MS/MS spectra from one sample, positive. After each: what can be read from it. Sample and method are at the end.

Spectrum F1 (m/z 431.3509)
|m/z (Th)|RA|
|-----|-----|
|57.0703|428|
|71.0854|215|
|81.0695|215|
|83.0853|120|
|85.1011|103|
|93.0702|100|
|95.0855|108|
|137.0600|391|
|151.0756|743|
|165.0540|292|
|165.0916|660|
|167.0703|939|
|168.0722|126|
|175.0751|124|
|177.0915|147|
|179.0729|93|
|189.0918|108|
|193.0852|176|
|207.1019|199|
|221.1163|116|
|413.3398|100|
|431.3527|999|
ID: Best ion formula, uncertain: C28H47O3+. (p = 0.78). Eluted at 1621 s.
Ranked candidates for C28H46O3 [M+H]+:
- 9% CC(=CCC1=C(O)C(C)=C(C)C(=O)C1=O)CCCC(C)CCCC(C)CCCC(C)C
- 7% CC1=C(C)C2=C(CCC(C)(CCCC(C)CCCC(C)CCCC(C)C)O2)C(=O)C1=O
- 4% COC1=C(CC=C(C)CCCC(C)CCCC(C)CCCC(C)C)C(=O)C(C)=CC1=O
- 3% Cc1c(O)cc2c(c1C)OC(C)(CCCC(C)CCCC(C)CCCC(C)C)CC2=O
- 77% other
Peak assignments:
- 57.0703 C4H9+
- 71.0854 C5H11+
- 81.0695 C6H9+
- 83.0853 C6H11+
- 85.1011 C6H13+
- 93.0702 C7H9+
- 95.0855 C7H11+
- 137.0600 C8H9O2+
- 151.0756 C9H11O2+
- 165.0540 C9H9O3+
- 167.0703 C9H11O3+
- 175.0751 C11H11O2+
- 193.0852 C11H13O3+
- 221.1163 C13H17O3+
- 413.3398 C28H45O2+ (loss of H2O)
- 431.3527 C28H47O3+ precursor

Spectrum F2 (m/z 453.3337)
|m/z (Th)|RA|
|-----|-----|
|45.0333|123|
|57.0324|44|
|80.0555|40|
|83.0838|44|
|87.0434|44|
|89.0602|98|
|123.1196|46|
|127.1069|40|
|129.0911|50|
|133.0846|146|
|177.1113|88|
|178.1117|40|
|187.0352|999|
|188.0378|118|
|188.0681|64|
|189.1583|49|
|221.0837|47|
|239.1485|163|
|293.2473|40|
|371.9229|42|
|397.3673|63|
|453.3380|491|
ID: Best ion formula, uncertain: C28H46NaO3+. This ion alone may not settle the call. (p = 0.64). Eluted at 1620 s.
Peak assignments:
- 45.0333 C2H5O+
- 57.0324 C3H5O+
- 87.0434 C4H7O2+
- 129.0911 C7H13O2+
- 187.0352 C9H8NaO3+
- 293.2473 C19H33O2+ (loss of C9H13NaO)

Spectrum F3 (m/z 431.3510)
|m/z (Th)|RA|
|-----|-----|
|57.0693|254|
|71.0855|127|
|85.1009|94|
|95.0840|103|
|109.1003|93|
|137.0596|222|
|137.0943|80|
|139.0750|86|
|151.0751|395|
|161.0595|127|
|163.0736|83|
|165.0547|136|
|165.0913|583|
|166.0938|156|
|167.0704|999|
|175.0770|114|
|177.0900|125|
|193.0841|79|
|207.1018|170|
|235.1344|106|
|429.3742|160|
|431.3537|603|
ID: By mass alone: 151.0751 C9H11O2+, 139.0750 C8H11O2+, 137.0596 C8H9O2+, 109.1003 C8H13+, 85.1009 C6H13+, 71.0855 C5H11+, 57.0693 C4H9+. Eluted at 1621 s.

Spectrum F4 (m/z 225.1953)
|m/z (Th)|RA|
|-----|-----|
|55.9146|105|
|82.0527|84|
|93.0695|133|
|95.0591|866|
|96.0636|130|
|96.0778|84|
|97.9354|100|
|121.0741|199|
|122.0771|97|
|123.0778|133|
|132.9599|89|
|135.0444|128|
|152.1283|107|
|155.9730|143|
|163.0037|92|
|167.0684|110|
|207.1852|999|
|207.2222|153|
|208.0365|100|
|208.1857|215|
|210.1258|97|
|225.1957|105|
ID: Likely formula C13H24N2O ([M+H]+, ion C13H25N2O+). (p = 0.83). Eluted at 1618 s.
Peak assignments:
- 93.0695 C7H9+ (loss of C6H16N2O)
- 95.0591 C5H7N2+ (loss of C8H18O)
- 207.1852 C13H23N2+ (loss of H2O)
- 225.1957 C13H25N2O+ precursor

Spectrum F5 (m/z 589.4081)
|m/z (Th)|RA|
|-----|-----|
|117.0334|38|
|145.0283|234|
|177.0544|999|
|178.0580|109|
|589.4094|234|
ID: Best ion formula, uncertain: C35H57O7+. (p = 0.80). Eluted at 1619 s.
Peak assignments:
- 145.0283 C9H5O2+
- 177.0544 C10H9O3+
- 589.4094 C35H57O7+ precursor

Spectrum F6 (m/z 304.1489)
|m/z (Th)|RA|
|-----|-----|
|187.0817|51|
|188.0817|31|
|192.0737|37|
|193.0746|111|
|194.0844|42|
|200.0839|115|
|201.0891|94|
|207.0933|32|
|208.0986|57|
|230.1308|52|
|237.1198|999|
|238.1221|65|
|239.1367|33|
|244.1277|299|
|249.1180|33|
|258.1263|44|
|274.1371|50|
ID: Ranked ion formulas (unconfirmed): C12H22N3O6+ 0.14. Neutral losses: C2H4O2 to 244.1277. Eluted at 1625 s.

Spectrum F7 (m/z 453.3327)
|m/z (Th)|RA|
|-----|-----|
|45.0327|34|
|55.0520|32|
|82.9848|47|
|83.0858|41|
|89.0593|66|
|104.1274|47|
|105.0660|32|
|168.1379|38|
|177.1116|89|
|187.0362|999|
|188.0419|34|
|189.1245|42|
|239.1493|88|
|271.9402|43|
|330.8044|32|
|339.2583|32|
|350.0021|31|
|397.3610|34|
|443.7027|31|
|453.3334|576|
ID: Best ion formula, uncertain: C28H46NaO3+. This ion alone may not settle the call. (p = 0.76). Eluted at 1631 s.
Peak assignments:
- 83.0858 C6H11+
- 187.0362 C9H8NaO3+
- 189.1245 C11H18NaO+
- 453.3334 C28H46NaO3+ precursor

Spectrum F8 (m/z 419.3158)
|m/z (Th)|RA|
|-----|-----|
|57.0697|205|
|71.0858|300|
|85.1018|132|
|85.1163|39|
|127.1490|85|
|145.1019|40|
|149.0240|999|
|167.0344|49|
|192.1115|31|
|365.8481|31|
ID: Best ion formula, uncertain: C26H43O4+. This scan alone may not settle the call. Eluted at 1624 s.

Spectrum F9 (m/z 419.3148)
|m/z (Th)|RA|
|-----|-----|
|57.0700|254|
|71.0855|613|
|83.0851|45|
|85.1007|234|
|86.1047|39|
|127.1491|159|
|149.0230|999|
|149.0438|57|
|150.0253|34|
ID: Ranked ion formulas (unconfirmed): C26H43O4+ 0.72. Top candidate: [M+H]+ of C26H42O4. If C26H43O4+: peaks explained: 149.0230 C8H5O3+, 85.1007 C6H13+, 83.0851 C6H11+, 71.0855 C5H11+, 57.0700 C4H9+. Eluted at 1631 s.

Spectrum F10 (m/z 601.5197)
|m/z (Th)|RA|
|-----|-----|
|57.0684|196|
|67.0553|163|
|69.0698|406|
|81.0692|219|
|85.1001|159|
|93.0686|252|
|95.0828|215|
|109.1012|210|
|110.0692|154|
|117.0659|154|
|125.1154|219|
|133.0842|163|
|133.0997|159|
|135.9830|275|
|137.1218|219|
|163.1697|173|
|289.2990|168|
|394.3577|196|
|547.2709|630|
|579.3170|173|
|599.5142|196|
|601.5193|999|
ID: By mass alone: 117.0659 C4H9N2O2+, 109.1012 C8H13+, 81.0692 C6H9+, 69.0698 C5H9+. Eluted at 1630 s.

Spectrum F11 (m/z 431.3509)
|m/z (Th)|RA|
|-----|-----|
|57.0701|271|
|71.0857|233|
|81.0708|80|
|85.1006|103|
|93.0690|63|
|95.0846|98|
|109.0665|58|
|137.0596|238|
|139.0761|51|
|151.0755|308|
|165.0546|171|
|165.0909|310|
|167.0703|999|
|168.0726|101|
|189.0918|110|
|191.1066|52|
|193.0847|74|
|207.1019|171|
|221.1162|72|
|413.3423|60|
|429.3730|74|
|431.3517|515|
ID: Best ion formula, uncertain: C28H47O3+. (p = 0.78). Eluted at 1623 s.
Ranked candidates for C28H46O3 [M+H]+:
- 9% CC(=CCC1=C(O)C(C)=C(C)C(=O)C1=O)CCCC(C)CCCC(C)CCCC(C)C
- 7% CC1=C(C)C2=C(CCC(C)(CCCC(C)CCCC(C)CCCC(C)C)O2)C(=O)C1=O
- 4% COC1=C(CC=C(C)CCCC(C)CCCC(C)CCCC(C)C)C(=O)C(C)=CC1=O
- 3% Cc1c(O)cc2c(c1C)OC(C)(CCCC(C)CCCC(C)CCCC(C)C)CC2=O
- 77% other
Peak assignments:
- 57.0701 C4H9+
- 71.0857 C5H11+
- 85.1006 C6H13+
- 93.0690 C7H9+
- 95.0846 C7H11+
- 137.0596 C8H9O2+
- 151.0755 C9H11O2+
- 165.0546 C9H9O3+
- 165.0909 C10H13O2+
- 167.0703 C9H11O3+
- 191.1066 C12H15O2+
- 193.0847 C11H13O3+
- 207.1019 C12H15O3+
- 221.1162 C13H17O3+
- 431.3517 C28H47O3+ precursor

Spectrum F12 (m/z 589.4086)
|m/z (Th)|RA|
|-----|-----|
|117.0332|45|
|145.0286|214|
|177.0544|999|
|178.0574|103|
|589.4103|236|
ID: Best ion formula, uncertain: C35H57O7+. (p = 0.80). Eluted at 1620 s.
Peak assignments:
- 117.0332 C8H5O+
- 145.0286 C9H5O2+
- 177.0544 C10H9O3+
- 589.4103 C35H57O7+ precursor

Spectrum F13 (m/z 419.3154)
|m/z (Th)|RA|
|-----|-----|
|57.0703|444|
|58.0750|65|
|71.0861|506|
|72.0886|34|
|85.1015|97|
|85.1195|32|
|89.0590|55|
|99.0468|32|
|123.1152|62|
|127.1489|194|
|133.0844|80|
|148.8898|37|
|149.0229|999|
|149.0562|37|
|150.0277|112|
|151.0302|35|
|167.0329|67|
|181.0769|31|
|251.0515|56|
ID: Likely formula C26H42O4 ([M+H]+, ion C26H43O4+). Class: Benzene and substituted derivatives. This scan alone may not settle the call. (p = 0.73). Eluted at 1623 s.
Ranked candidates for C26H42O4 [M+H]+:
- 24% Diisononyl phthalate, CC(C)CCCCCCOC(=O)c1ccccc1C(=O)OCCCCCCC(C)C
- 5% Octyl decyl phthalate, CCCCCCCCCCOC(=O)c1ccccc1C(=O)OCCCCCCCC
- 4% Dinonyl phthalate, CCCCCCCCCOC(=O)c1ccccc1C(=O)OCCCCCCCCC
- 3% bis(4,5,5-trimethylhexyl) benzene-1,2-dicarboxylate, CC(CCCOC(=O)c1ccccc1C(=O)OCCCC(C)C(C)(C)C)C(C)(C)C
- 3% bis(4,5-dimethylheptyl) benzene-1,2-dicarboxylate, CCC(C)C(C)CCCOC(=O)c1ccccc1C(=O)OCCCC(C)C(C)CC
- 61% other
Peak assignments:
- 57.0703 C4H9+
- 71.0861 C5H11+
- 85.1015 C6H13+
- 149.0229 C8H5O3+
- 167.0329 C8H7O4+

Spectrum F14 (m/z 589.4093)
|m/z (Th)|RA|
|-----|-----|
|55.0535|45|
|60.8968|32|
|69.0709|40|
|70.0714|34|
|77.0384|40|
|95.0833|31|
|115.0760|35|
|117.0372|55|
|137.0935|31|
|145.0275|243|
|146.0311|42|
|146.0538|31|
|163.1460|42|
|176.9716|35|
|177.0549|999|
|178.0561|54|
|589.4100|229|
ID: Best ion formula, uncertain: C35H57O7+. This scan alone may not settle the call. (p = 0.77). Eluted at 1629 s.
Peak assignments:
- 55.0535 C4H7+
- 145.0275 C9H5O2+
- 177.0549 C10H9O3+
- 589.4100 C35H57O7+ precursor

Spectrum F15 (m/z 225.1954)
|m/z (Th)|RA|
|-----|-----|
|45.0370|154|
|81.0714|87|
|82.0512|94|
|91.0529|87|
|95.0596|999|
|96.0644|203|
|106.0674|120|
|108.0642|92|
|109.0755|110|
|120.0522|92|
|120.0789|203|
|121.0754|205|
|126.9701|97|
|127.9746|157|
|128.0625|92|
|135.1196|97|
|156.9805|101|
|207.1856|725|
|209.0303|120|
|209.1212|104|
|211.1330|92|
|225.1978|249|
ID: Likely formula C13H24N2O ([M+H]+, ion C13H25N2O+). (p = 0.84). Eluted at 1618 s.
Peak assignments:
- 91.0529 C7H7+ (loss of C6H18N2O)
- 95.0596 C5H7N2+ (loss of C8H18O)
- 109.0755 C6H9N2+ (loss of C7H16O)
- 121.0754 C7H9N2+ (loss of C6H16O)
- 207.1856 C13H23N2+ (loss of H2O)
- 225.1978 C13H25N2O+ precursor

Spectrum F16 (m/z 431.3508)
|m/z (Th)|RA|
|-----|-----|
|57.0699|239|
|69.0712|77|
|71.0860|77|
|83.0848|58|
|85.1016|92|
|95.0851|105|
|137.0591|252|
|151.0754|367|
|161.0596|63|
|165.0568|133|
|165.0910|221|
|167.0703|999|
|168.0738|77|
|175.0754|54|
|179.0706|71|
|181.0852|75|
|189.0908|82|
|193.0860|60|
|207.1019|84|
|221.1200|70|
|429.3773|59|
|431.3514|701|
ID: Likely formula C28H46O3 ([M+H]+, ion C28H47O3+). (p = 0.73). Eluted at 1624 s.
Ranked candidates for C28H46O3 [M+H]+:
- 25% CC(=CCC1=C(O)C(C)=C(C)C(=O)C1=O)CCCC(C)CCCC(C)CCCC(C)C
- 19% CC1=C(C)C2=C(CCC(C)(CCCC(C)CCCC(C)CCCC(C)C)O2)C(=O)C1=O
- 3% 2-hexadecyl-2,7,8-trimethyl-3,4-dihydrochromene-5,6-dione, CCCCCCCCCCCCCCCCC1(C)CCC2=C(O1)C(C)=C(C)C(=O)C2=O
- 53% other
Peak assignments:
- 57.0699 C4H9+
- 71.0860 C5H11+
- 83.0848 C6H11+
- 85.1016 C6H13+
- 95.0851 C7H11+
- 137.0591 C8H9O2+
- 151.0754 C9H11O2+
- 161.0596 C10H9O2+
- 165.0910 C10H13O2+
- 167.0703 C9H11O3+
- 175.0754 C11H11O2+
- 179.0706 C10H11O3+
- 181.0852 C10H13O3+
- 189.0908 C12H13O2+
- 193.0860 C11H13O3+
- 431.3514 C28H47O3+ precursor

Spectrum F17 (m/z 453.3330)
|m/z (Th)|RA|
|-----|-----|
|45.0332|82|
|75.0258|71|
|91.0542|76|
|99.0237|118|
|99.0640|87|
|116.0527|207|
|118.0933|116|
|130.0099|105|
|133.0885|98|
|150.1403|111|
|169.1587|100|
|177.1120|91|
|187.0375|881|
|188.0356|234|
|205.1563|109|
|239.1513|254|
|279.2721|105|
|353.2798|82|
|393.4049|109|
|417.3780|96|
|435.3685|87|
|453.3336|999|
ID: Best ion formula, uncertain: C30H45O3+. This scan alone may not settle the call. Eluted at 1619 s.

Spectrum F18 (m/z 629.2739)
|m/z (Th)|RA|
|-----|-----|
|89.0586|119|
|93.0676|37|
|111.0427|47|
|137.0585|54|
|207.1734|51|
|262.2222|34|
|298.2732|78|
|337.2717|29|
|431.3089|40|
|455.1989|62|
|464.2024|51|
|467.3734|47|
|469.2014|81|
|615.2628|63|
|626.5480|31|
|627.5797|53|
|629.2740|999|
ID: Best ion formula, uncertain: C36H38N4NaO5+. This ion alone may not settle the call. (p = 0.64). Eluted at 1630 s.
Peak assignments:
- 137.0585 C8H9O2+
- 207.1734 C14H23O+
- 455.1989 C33H27O2+ (loss of C3H11N4NaO3)
- 469.2014 C31H25N4O+ (loss of C5H13NaO4)
- 629.2740 C36H38N4NaO5+ precursor

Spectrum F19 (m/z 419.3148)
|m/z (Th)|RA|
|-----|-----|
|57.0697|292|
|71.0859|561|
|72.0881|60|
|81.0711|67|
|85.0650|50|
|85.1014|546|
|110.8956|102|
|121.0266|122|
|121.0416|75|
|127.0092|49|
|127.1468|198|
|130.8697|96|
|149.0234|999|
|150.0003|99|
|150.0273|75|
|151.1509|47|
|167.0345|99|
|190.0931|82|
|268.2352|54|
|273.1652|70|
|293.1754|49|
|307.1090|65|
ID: Likely formula C26H42O4 ([M+H]+, ion C26H43O4+). Class: Benzene and substituted derivatives. This scan alone may not settle the call. (p = 0.80). Eluted at 1624 s.
Ranked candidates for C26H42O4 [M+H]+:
- 26% Diisononyl phthalate, CC(C)CCCCCCOC(=O)c1ccccc1C(=O)OCCCCCCC(C)C
- 6% Octyl decyl phthalate, CCCCCCCCCCOC(=O)c1ccccc1C(=O)OCCCCCCCC
- 4% Dinonyl phthalate, CCCCCCCCCOC(=O)c1ccccc1C(=O)OCCCCCCCCC
- 3% bis(4,5,5-trimethylhexyl) benzene-1,2-dicarboxylate, CC(CCCOC(=O)c1ccccc1C(=O)OCCCC(C)C(C)(C)C)C(C)(C)C
- 3% bis(4,5-dimethylheptyl) benzene-1,2-dicarboxylate, CCC(C)C(C)CCCOC(=O)c1ccccc1C(=O)OCCCC(C)C(C)CC
- 58% other
Peak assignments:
- 57.0697 C4H9+
- 71.0859 C5H11+
- 85.0650 C5H9O+
- 85.1014 C6H13+
- 127.1468 C9H19+
- 149.0234 C8H5O3+

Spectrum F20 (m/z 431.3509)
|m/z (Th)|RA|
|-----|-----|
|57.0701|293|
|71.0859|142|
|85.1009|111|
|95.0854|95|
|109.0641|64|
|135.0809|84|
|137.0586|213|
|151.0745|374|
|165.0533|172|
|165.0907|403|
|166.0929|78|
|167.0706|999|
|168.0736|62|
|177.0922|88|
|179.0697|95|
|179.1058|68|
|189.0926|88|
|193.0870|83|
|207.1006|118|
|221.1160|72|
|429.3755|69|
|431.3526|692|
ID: Best ion formula, uncertain: C28H47O3+. (p = 0.78). Eluted at 1622 s.
Ranked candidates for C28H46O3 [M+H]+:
- 9% CC(=CCC1=C(O)C(C)=C(C)C(=O)C1=O)CCCC(C)CCCC(C)CCCC(C)C
- 7% CC1=C(C)C2=C(CCC(C)(CCCC(C)CCCC(C)CCCC(C)C)O2)C(=O)C1=O
- 4% COC1=C(CC=C(C)CCCC(C)CCCC(C)CCCC(C)C)C(=O)C(C)=CC1=O
- 3% Cc1c(O)cc2c(c1C)OC(C)(CCCC(C)CCCC(C)CCCC(C)C)CC2=O
- 77% other
Peak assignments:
- 57.0701 C4H9+
- 71.0859 C5H11+
- 85.1009 C6H13+
- 95.0854 C7H11+
- 109.0641 C7H9O+
- 135.0809 C9H11O+
- 137.0586 C8H9O2+
- 151.0745 C9H11O2+
- 165.0533 C9H9O3+
- 165.0907 C10H13O2+
- 167.0706 C9H11O3+
- 179.0697 C10H11O3+
- 179.1058 C11H15O2+
- 207.1006 C12H15O3+
- 221.1160 C13H17O3+
- 431.3526 C28H47O3+ precursor

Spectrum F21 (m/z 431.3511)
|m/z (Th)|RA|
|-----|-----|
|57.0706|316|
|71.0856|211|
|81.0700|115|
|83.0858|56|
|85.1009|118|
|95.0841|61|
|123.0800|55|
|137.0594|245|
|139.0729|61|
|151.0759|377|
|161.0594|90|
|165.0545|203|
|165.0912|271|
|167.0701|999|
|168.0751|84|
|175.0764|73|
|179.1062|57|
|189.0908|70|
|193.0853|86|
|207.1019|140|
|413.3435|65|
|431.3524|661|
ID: Best ion formula, uncertain: C28H47O3+. (p = 0.78). Eluted at 1624 s.
Ranked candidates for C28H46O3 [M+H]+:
- 9% CC(=CCC1=C(O)C(C)=C(C)C(=O)C1=O)CCCC(C)CCCC(C)CCCC(C)C
- 7% CC1=C(C)C2=C(CCC(C)(CCCC(C)CCCC(C)CCCC(C)C)O2)C(=O)C1=O
- 4% COC1=C(CC=C(C)CCCC(C)CCCC(C)CCCC(C)C)C(=O)C(C)=CC1=O
- 3% Cc1c(O)cc2c(c1C)OC(C)(CCCC(C)CCCC(C)CCCC(C)C)CC2=O
- 77% other
Peak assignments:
- 57.0706 C4H9+
- 71.0856 C5H11+
- 81.0700 C6H9+
- 83.0858 C6H11+
- 85.1009 C6H13+
- 123.0800 C8H11O+
- 137.0594 C8H9O2+
- 161.0594 C10H9O2+
- 165.0545 C9H9O3+
- 165.0912 C10H13O2+
- 167.0701 C9H11O3+
- 179.1062 C11H15O2+
- 189.0908 C12H13O2+
- 193.0853 C11H13O3+
- 431.3524 C28H47O3+ precursor

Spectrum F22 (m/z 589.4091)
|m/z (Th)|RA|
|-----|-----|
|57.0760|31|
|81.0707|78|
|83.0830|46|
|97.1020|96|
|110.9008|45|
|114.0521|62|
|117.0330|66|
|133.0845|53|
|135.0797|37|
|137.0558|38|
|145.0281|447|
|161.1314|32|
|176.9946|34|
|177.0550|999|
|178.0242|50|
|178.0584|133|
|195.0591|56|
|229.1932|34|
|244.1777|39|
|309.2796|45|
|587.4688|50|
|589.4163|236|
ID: Best ion formula, uncertain: C35H57O7+. This scan alone may not settle the call. (p = 0.78). Eluted at 1628 s.
Peak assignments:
- 117.0330 C8H5O+
- 145.0281 C9H5O2+
- 177.0550 C10H9O3+

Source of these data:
Sample origin: Nepenthes x ventrata
Acquired on: Bruker Daltonics maXis series
Run details: material: leaf blade; time: 72 h; method: concentrated injection, positive mode; treatment: untreated (no prey); extract: polar (methanol buffer)
Project: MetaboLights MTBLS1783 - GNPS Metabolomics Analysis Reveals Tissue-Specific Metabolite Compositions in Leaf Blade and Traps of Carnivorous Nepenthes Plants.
